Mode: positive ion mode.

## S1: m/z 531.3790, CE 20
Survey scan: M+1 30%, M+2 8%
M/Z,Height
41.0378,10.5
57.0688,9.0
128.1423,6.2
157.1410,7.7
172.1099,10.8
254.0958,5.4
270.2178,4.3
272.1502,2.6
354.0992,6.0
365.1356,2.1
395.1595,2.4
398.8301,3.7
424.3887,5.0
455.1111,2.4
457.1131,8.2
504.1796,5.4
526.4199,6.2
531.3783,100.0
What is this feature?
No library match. No formula scored well. Fragments with one fitting formula: 128.1423 C8H18N+, 57.0688 C4H9+, 41.0378 C3H5+. Observed at 18.7 min.

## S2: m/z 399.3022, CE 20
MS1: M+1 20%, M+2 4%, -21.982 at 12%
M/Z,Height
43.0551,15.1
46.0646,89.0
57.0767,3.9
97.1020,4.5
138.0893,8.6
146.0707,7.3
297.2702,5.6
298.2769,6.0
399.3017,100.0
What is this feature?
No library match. No formula scored well. Fragments with one fitting formula: 97.1020 C7H13+, 46.0646 C2H8N+, 43.0551 C3H7+. Observed at 18.7 min.

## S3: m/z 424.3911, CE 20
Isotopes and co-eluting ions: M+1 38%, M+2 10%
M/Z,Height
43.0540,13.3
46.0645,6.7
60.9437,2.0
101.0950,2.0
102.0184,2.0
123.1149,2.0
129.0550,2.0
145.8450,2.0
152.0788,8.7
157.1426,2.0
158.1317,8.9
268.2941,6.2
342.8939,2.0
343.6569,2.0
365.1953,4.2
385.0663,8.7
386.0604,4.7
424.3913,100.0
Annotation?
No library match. No formula scored well. Fragments with one fitting formula: 102.0184 C3H4NO3+, 46.0645 C2H8N+, 43.0540 C3H7+. Observed at 18.7 min.

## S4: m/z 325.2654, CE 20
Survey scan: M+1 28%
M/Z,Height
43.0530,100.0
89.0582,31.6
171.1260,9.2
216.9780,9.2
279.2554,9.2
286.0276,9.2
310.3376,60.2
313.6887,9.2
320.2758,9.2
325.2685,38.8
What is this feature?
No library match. No formula scored well. Fragments with one fitting formula: 89.0582 C4H9O2+, 43.0530 C3H7+. Commonly read as 89.0582 (polyethylene glycol unit), though other structures fit. Observed at 18.7 min.

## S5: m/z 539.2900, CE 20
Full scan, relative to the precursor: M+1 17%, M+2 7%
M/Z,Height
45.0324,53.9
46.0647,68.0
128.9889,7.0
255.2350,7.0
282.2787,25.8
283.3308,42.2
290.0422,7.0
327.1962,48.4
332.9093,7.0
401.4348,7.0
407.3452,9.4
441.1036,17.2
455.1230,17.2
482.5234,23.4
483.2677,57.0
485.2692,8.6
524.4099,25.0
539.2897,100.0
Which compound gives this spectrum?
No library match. No formula scored well. Fragments with one fitting formula: 46.0647 C2H8N+, 45.0324 C2H5O+. Observed at 18.8 min.

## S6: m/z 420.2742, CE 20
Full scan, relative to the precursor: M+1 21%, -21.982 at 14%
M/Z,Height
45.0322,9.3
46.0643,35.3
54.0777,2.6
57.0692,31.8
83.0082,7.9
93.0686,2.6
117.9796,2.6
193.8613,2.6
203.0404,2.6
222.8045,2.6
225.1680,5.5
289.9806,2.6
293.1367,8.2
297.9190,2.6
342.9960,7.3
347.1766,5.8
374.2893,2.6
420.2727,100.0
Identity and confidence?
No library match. No formula scored well. Fragments with one fitting formula: 57.0692 C4H9+, 46.0643 C2H8N+, 45.0322 C2H5O+. Observed at 18.8 min.

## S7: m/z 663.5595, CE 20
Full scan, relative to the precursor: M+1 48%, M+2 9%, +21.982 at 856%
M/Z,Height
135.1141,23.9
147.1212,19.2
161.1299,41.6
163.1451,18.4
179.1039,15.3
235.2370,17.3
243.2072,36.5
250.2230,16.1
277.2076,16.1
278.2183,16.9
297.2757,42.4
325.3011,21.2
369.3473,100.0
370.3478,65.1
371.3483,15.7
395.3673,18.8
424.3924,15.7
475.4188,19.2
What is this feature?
Tentative composition C45H75O3+. This ion alone may not settle the call. Observed at 18.7 min.

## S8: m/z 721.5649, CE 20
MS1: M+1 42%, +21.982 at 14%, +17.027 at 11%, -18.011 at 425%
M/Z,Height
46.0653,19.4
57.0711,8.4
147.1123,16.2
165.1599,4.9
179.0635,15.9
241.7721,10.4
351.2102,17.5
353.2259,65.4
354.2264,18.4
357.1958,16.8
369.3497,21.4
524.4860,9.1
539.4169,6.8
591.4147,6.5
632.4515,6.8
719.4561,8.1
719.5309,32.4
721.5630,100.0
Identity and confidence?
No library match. No formula scored well. Fragments with one fitting formula: 57.0711 C4H9+, 46.0653 C2H8N+. Observed at 18.7 min.

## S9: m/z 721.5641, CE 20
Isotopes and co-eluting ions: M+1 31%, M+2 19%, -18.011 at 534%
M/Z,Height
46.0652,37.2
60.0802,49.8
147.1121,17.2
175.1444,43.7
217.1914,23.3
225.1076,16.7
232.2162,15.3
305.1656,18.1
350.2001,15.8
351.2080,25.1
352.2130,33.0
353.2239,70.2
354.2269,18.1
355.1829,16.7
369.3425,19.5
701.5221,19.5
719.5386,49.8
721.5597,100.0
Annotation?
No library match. No formula scored well. Fragments with one fitting formula: 60.0802 C3H10N+, 46.0652 C2H8N+. Observed at 18.7 min.

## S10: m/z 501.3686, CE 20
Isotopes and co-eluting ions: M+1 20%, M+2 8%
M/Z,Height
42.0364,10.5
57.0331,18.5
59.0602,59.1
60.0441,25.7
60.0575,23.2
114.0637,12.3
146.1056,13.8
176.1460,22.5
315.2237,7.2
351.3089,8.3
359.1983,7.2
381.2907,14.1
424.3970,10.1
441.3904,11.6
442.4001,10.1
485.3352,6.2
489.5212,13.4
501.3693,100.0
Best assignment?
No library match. Formula candidates: C27H53N2O4S+ (score 0.11, explains 76%). Fragments with one fitting formula: 114.0637 C4H8N3O+, 60.0441 C2H6NO+, 59.0602 C2H7N2+, 57.0331 C3H5O+. Observed at 18.8 min.

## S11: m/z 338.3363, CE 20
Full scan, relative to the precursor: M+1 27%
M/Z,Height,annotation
43.0167,22.5,C2H3O+
43.0532,100.0,C3H7+
46.0644,21.4,C2H8N+
55.0542,57.1,C4H7+
57.0687,53.3,C4H9+
57.0780,33.0,
67.0542,29.1,C5H7+
69.0687,27.5,C5H9+
85.0989,25.8,C6H13+
97.0992,20.9,C7H13+
114.0895,29.7,C6H12NO+
165.1593,21.4,
185.0908,26.4,
212.1980,26.4,C13H26NO+
240.2301,17.6,C15H30NO+ (C7H14 lost)
303.3012,19.8,C22H39+ (H2O + NH3 lost)
321.3103,19.8,C22H41O+ (NH3 lost)
322.3132,16.5,
Best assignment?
Ion C22H44NO+, likely [M+H]+ of C22H43NO; structure open. This scan alone may not settle the call. (p = 0.87). Observed at 18.8 min.

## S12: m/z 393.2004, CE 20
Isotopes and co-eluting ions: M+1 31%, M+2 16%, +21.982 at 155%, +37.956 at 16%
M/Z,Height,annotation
41.0380,8.7,C3H5+
45.0324,10.4,C2H5O+
46.0641,57.5,C2H8N+
46.9938,14.2,CH3S+
55.0542,11.2,C4H7+
57.0689,100.0,C4H9+
58.0636,10.9,C3H8N+
59.9882,17.7,CH2NS+
61.0109,12.3,C2H5S+
116.0496,11.2,C8H6N+
130.0641,10.1,C9H8N+
133.0840,10.4,
134.0863,10.6,
157.1310,13.4,C8H17N2O+
172.1124,97.8,C12H14N+
173.1158,9.3,
204.0845,49.0,
206.0820,13.6,
Which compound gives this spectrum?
Tentative composition C18H37N2OS3+. (p = 0.53). Observed at 18.7 min.

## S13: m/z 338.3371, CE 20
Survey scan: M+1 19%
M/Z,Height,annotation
41.0386,86.2,C3H5+
43.0167,25.0,C2H3O+
43.0534,31.2,C3H7+
53.0013,29.4,C3HO+
55.0534,100.0,C4H7+
57.0686,20.0,C4H9+
58.0635,33.7,C3H8N+
69.0692,46.2,C5H9+
71.0848,26.2,C5H11+
72.0796,27.5,C4H10N+
83.0862,56.9,C6H11+
95.0839,24.4,C7H11+
127.1467,28.1,C9H19+
156.1378,31.9,C9H18NO+
226.2145,20.0,C14H28NO+
263.1980,22.5,
321.3118,68.1,C22H41O+ (NH3 lost)
338.3373,48.1,precursor
What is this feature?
Ion formula C22H44NO+; adduct and structure open. This scan alone may not settle the call. (p = 0.95). Observed at 18.8 min.

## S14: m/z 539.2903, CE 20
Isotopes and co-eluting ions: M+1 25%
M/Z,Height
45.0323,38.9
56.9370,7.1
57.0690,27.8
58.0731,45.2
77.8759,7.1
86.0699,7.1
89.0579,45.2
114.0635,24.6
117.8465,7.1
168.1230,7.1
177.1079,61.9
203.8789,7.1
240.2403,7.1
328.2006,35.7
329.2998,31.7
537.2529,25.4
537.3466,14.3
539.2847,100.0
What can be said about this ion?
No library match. No formula scored well. Fragments with one fitting formula: 89.0579 C4H9O2+, 57.0690 C4H9+, 45.0323 C2H5O+. Commonly read as 89.0579 (polyethylene glycol unit), though other structures fit. Observed at 18.7 min.

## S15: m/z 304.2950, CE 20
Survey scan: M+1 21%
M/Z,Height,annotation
58.0642,100.0,C3H8N+
59.0665,34.3,
65.0375,42.7,C5H5+
71.0726,29.2,
85.0287,16.3,
91.0522,24.2,C7H7+
126.1469,5.1,
146.9366,5.1,
148.1091,22.5,
154.0821,5.1,
189.1978,5.1,
192.8647,5.1,
212.2338,74.2,C14H30N+ (C7H8 lost)
217.7635,5.1,
224.1344,5.1,
300.0334,5.1,
304.2948,53.4,precursor
Annotation?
Tentatively Benzododecinium, CCCCCCCCCCCC[N+](C)(C)Cc1ccccc1 or a related isomer (C21H38N, [M]+). Likely class: Benzene and substituted derivatives. This scan alone may not settle the call. (p = 0.52). Observed at 18.7 min.
Chance of each structure for C21H38N [M]+: 0.52 Benzododecinium, CCCCCCCCCCCC[N+](C)(C)Cc1ccccc1; 0.03 benzyl-(2-ethyldecyl)-dimethylazanium, CCCCCCCCC(CC)C[N+](C)(C)Cc1ccccc1; 0.03 benzyl-dimethyl-(2-methylundecyl)azanium, CCCCCCCCCC(C)C[N+](C)(C)Cc1ccccc1; 0.42 not listed

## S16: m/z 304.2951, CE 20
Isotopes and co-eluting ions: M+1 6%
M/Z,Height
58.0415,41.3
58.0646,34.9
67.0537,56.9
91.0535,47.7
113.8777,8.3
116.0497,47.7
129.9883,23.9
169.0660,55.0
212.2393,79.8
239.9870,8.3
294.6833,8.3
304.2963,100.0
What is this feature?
Tentative composition C21H38N+. Observed at 18.7 min.

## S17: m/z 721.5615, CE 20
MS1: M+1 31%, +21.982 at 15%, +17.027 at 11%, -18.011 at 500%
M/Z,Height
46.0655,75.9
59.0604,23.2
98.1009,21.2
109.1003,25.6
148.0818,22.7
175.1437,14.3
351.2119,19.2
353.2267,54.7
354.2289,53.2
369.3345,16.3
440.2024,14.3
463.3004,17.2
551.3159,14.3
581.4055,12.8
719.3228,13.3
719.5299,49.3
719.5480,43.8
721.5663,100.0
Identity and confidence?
Tentative composition C45H78NaO5+. This ion alone may not settle the call. Observed at 18.8 min.

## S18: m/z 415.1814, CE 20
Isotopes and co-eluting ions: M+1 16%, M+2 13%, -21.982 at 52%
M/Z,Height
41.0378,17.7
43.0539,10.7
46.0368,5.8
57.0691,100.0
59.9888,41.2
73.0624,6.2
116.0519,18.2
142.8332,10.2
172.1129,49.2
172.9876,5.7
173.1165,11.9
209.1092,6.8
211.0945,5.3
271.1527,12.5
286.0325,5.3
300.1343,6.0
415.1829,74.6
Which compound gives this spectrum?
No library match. No formula scored well. Fragments with one fitting formula: 57.0691 C4H9+, 43.0539 C3H7+, 41.0378 C3H5+. Observed at 18.7 min.

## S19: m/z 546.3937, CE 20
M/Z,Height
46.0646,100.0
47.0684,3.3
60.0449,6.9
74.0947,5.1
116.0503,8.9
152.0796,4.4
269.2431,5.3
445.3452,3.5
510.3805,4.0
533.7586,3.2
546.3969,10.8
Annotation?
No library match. No formula scored well. Fragments with one fitting formula: 74.0947 C4H12N+, 60.0449 C2H6NO+, 46.0646 C2H8N+. Observed at 18.7 min.

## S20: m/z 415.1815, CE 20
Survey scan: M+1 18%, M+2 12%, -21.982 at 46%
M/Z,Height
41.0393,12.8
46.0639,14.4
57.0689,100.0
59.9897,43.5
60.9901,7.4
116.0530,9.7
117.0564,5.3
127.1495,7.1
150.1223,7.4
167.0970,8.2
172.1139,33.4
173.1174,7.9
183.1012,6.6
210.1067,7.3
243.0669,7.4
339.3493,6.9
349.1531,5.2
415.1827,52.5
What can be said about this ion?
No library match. No formula scored well. Fragments with one fitting formula: 57.0689 C4H9+, 46.0639 C2H8N+, 41.0393 C3H5+. Observed at 18.8 min.

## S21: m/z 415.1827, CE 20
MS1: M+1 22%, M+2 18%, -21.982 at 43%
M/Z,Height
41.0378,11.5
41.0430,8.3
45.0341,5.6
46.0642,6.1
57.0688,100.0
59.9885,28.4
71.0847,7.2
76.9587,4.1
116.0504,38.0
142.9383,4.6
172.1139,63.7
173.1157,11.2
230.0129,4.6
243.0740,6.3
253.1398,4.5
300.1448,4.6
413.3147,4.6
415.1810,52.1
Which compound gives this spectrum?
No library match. No formula scored well. Fragments with one fitting formula: 71.0847 C5H11+, 57.0688 C4H9+, 46.0642 C2H8N+, 45.0341 C2H5O+, 41.0378 C3H5+. Observed at 18.8 min.

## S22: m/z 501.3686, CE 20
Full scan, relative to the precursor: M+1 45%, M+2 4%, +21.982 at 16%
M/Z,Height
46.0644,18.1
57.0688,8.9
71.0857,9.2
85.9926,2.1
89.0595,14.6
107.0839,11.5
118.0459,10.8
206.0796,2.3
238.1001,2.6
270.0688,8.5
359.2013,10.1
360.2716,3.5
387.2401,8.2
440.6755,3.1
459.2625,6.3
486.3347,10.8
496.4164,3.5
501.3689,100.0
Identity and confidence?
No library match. Formula candidates: C27H53N2O4S+ (score 0.11, explains 75%). Fragments with one fitting formula: 89.0595 C4H9O2+, 71.0857 C5H11+, 57.0688 C4H9+, 46.0644 C2H8N+. Commonly read as 89.0595 (polyethylene glycol unit), though other structures fit. Observed at 18.8 min.

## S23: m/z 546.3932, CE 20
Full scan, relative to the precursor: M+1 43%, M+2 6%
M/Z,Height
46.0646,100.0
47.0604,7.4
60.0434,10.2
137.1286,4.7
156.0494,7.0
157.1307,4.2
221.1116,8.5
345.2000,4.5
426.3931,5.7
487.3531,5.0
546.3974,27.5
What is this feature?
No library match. No formula scored well. Fragments with one fitting formula: 60.0434 C2H6NO+, 46.0646 C2H8N+. Observed at 18.7 min.

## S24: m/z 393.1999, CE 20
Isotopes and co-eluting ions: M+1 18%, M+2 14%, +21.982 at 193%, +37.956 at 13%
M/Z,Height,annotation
40.9625,7.4,
41.0388,11.7,C3H5+
44.0503,10.5,C2H6N+
45.0329,25.2,C2H5O+
46.0646,11.7,C2H8N+
55.0534,10.8,C4H7+
57.0690,100.0,C4H9+
59.9889,7.0,CH2NS+
105.0330,10.6,C7H5O+
116.0499,30.2,C8H6N+
128.1425,5.3,C8H18N+
133.0836,9.5,
152.0905,5.6,
172.1134,29.9,C9H18NS+
173.1169,6.7,
204.0864,12.2,C9H18NS2+
358.0400,5.0,
393.2023,8.8,precursor
Which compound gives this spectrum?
Tentative composition C18H37N2OS3+. (p = 0.53). Observed at 18.7 min.

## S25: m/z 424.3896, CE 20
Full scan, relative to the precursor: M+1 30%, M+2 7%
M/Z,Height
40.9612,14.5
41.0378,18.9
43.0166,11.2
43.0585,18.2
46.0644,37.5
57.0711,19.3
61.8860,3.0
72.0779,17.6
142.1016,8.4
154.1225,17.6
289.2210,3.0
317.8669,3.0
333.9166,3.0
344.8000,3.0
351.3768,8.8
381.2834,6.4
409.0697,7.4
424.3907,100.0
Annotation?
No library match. No formula scored well. Fragments with one fitting formula: 57.0711 C4H9+, 46.0644 C2H8N+, 43.0166 C2H3O+, 41.0378 C3H5+. Observed at 18.7 min.

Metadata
Organism or sample type: Homo sapiens
MS platform: Bruker TIMS tof MS
Run details: material: urine; extract: untreated raw urine; factor: Metabolite peak Area; chromatography: Reversed phase; Bruker Intensity Solo 1.8 C18-2 (2.1 × 100 mm 1.8 μm 90 Å)
Dataset: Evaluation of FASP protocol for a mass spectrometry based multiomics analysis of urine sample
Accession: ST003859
